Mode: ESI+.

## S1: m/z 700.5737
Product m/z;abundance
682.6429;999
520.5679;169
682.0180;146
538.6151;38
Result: Ion formula probably C40H78NO8+. Much of the strong signal is not assigned to this ion. Elutes at 19.2 min.

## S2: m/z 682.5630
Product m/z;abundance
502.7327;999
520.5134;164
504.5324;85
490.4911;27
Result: Reads as inorganic or metal-containing ion. This scan alone may not settle the call. (p = 0.78). Elutes at 19.2 min.

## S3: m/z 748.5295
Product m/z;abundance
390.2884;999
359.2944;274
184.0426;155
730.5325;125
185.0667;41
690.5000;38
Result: Ion formula probably C43H75NO7P+. This scan alone may not settle the call. Elutes at 19.2 min.

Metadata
Organism or sample type: Homo sapiens
Acquired on: LTQ Orbitrap Velos
Strain: HEK293T
Time: 48 h
Material: cells
Treatment: viral protein ORF3a plasmid
Study: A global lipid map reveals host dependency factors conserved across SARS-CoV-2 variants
